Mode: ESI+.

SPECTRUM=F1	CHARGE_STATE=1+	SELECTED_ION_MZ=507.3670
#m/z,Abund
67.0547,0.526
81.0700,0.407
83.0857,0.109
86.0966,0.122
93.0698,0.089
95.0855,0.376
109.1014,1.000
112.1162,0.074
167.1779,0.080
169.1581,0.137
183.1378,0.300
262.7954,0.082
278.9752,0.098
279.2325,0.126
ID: Small ions: 109.1014 C8H13+, 95.0855 C7H11+, 93.0698 C7H9+, 86.0966 C5H12N+, 83.0857 C6H11+, 81.0700 C6H9+, 67.0547 C5H7+. Formula: undetermined. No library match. tR 7.8 min.

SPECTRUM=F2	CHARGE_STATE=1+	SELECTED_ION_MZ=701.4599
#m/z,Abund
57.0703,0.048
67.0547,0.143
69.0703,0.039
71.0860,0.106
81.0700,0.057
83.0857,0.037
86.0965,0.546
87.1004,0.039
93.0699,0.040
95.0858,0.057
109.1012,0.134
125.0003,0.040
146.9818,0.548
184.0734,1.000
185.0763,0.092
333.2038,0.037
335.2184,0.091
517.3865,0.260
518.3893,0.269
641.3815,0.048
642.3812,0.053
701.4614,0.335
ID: Small ions: 109.1012 C8H13+, 95.0858 C7H11+, 86.0965 C5H12N+, 81.0700 C6H9+, 71.0860 C5H11+, 67.0547 C5H7+. Formula: undetermined. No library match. tR 7.9 min.

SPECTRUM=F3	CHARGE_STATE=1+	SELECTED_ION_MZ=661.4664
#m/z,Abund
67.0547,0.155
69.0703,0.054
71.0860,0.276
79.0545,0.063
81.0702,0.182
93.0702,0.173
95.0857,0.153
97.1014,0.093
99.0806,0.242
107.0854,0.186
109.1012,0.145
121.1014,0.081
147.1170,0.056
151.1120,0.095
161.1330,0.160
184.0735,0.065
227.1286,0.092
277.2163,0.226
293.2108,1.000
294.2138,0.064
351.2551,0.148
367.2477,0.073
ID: Ranked ion formulas (unconfirmed): C39H65O8+ 0.83. Top candidate: [M+H]+ of C39H64O8. If C39H65O8+: assigned ions: 367.2477 C21H35O5+, 293.2108 C18H29O3+, 277.2163 C18H29O2+, 227.1286 C12H19O4+, 161.1330 C12H17+, 151.1120 C10H15O+, 147.1170 C11H15+, 121.1014 C9H13+, 109.1012 C8H13+, 107.0854 C8H11+, 99.0806 C6H11O+, 97.1014 C7H13+, 95.0857 C7H11+, 93.0702 C7H9+, 81.0702 C6H9+, 79.0545 C6H7+, 71.0860 C5H11+, 69.0703 C5H9+, 67.0547 C5H7+. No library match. tR 7.9 min.

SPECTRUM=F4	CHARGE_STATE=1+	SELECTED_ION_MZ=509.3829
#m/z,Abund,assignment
55.0547,0.306,C4H7+
67.0546,0.194,C5H7+
69.0703,0.304,C5H9+
71.0859,0.047,C5H11+
79.0545,0.089,C6H7+
81.0701,0.319,C6H9+
83.0856,0.347,C6H11+
93.0700,0.209,C7H9+
95.0854,0.281,C7H11+
97.1013,1.000,C7H13+
107.0856,0.129,C8H11+
109.1013,0.093,C8H13+
121.1014,0.090,C9H13+
125.0963,0.961,C8H13O+
135.1170,0.090,C10H15+
149.1322,0.056,C11H17+
171.1021,0.093,C9H15O3+
189.1125,0.541,C9H17O4+
227.1278,0.250,C12H19O4+
357.3141,0.069,C25H41O+ (C5H12O5 lost)
398.1337,0.063,
509.3841,0.320,precursor
ID: Tentative composition C30H53O6+. Estimated probability 0.59. tR 8.4 min.

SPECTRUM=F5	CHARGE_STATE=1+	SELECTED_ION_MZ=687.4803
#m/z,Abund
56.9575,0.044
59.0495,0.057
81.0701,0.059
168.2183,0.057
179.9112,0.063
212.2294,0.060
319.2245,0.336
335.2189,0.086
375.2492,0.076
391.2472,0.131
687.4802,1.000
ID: Small ions: 81.0701 C6H9+, 59.0495 C3H7O+. Ranked ion formulas (unconfirmed): C39H68NaO8+ 0.38. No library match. tR 8.5 min.

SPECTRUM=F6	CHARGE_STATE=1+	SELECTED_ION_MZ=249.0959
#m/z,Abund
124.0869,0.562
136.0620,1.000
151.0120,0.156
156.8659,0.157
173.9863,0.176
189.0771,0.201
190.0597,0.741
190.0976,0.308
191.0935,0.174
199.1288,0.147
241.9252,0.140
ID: Small ions: 124.0869 C6H10N3+. Formula: undetermined. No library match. tR 11.7 min.

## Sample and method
Species: Mus musculus
Mass spectrometer: Q Exactive
Study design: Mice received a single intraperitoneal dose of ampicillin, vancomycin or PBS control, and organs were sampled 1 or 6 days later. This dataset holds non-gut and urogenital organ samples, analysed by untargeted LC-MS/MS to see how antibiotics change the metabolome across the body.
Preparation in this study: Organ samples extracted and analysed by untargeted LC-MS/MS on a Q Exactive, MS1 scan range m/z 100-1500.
Material: trachea
Sex: female
Study: ABX 3D Mouse Plates 22-28
